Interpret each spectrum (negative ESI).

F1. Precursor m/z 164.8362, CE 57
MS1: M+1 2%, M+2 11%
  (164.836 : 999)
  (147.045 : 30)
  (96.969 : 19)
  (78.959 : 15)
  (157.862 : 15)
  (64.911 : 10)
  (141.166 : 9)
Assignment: Likely inorganic or metal-containing ion. Eluted at 6.3 min.

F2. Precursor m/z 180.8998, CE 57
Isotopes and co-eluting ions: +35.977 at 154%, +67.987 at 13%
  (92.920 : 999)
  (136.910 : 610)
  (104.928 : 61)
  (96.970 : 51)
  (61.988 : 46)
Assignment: Likely inorganic or metal-containing ion. Eluted at 6.3 min.

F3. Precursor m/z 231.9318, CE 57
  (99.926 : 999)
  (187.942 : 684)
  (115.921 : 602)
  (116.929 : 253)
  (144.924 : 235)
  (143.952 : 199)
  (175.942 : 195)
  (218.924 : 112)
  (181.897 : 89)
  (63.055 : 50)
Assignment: Likely inorganic or metal-containing ion. Eluted at 6.3 min.

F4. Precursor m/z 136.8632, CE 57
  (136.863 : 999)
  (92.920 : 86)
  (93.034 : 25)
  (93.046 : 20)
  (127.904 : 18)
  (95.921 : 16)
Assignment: Likely inorganic or metal-containing ion. This scan alone may not settle the call. Eluted at 6.3 min.

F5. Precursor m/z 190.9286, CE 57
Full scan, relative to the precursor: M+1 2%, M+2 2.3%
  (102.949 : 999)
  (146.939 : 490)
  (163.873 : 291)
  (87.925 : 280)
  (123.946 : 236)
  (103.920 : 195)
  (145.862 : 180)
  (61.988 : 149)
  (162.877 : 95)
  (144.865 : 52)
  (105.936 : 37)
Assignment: Likely inorganic or metal-containing ion. Eluted at 6.3 min.

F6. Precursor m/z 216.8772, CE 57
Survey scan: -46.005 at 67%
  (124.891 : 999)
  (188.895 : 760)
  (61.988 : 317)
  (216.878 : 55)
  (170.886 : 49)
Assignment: Likely inorganic or metal-containing ion. Eluted at 6.3 min.

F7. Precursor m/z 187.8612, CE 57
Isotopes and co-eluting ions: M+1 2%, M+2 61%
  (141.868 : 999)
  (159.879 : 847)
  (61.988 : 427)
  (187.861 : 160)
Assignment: Likely inorganic or metal-containing ion. Eluted at 6.3 min.

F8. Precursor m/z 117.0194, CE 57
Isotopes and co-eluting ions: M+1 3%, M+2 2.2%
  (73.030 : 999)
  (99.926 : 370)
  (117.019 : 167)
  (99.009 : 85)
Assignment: Likely Succinic acid, O=C(O)CCC(=O)O (C4H6O4, [M-H]-). Eluted at 6.3 min.
Peaks:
  73.030: C3H5O2- (CO2 lost)
  99.009: C4H3O3- (H2O lost)
  117.019: precursor
Chance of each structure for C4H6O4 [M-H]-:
  Succinic acid, O=C(O)CCC(=O)O 0.75
  none of these 0.25

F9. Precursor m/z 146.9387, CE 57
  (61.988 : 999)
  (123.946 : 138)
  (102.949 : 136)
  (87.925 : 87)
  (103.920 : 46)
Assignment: Likely inorganic or metal-containing ion. The spectrum may be mixed. Eluted at 6.3 min.

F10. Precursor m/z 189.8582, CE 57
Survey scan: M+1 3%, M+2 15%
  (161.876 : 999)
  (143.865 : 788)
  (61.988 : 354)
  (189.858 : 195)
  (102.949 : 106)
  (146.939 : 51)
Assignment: Likely inorganic or metal-containing ion. Eluted at 6.3 min.

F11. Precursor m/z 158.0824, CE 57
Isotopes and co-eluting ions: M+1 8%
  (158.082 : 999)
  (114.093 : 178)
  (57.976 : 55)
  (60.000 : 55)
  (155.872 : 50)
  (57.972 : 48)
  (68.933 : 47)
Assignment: Ion C7H12NO3-, likely [M-H]- of C7H13NO3; structure open. Eluted at 6.3 min.
Peaks:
  114.093: C6H12NO- (CO2 lost)
  158.082: precursor

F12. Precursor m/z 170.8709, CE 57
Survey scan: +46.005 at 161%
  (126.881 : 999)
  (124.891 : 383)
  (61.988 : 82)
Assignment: Likely inorganic or metal-containing ion. Eluted at 6.4 min.

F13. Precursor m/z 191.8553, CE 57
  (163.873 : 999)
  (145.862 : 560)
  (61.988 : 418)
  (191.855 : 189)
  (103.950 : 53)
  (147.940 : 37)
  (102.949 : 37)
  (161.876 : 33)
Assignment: Likely inorganic or metal-containing ion. Eluted at 6.4 min.

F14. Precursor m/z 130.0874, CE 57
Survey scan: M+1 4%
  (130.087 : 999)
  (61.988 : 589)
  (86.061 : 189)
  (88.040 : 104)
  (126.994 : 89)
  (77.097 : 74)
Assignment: Ion formula probably C6H12NO2-. Eluted at 6.4 min.

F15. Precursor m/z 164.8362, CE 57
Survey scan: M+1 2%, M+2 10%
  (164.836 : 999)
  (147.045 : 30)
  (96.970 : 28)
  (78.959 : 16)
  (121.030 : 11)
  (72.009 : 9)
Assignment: Likely inorganic or metal-containing ion. This scan alone may not settle the call. Eluted at 6.4 min.

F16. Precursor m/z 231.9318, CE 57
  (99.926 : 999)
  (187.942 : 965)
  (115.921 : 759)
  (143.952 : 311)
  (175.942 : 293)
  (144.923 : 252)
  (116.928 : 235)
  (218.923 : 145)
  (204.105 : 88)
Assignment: Likely inorganic or metal-containing ion. Eluted at 6.4 min.

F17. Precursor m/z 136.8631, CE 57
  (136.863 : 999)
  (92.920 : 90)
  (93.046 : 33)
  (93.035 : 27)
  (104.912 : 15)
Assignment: Likely inorganic or metal-containing ion. This scan alone may not settle the call. Eluted at 6.4 min.

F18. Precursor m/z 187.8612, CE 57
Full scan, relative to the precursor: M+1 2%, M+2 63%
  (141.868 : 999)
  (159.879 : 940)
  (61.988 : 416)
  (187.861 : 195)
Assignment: Likely inorganic or metal-containing ion. Eluted at 6.4 min.

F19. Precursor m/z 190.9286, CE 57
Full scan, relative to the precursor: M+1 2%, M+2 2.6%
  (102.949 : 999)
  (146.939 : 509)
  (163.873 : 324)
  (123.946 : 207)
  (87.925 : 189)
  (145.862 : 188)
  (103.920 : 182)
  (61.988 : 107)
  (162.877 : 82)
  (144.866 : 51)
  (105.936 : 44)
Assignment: Likely inorganic or metal-containing ion. Eluted at 6.4 min.

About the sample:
Study organism: Eggerthella lenta
MS platform: Thermo Q Exactive HF hybrid Orbitrap
Sample metadata: sample: HR_c_TP4i_2; material: Bacterial culture supernatant; chromatography: HILIC; ACQUITY UPLC BEH Amide (150 x 2.1mm,1.7um); strain: c; time point: TP4
Project: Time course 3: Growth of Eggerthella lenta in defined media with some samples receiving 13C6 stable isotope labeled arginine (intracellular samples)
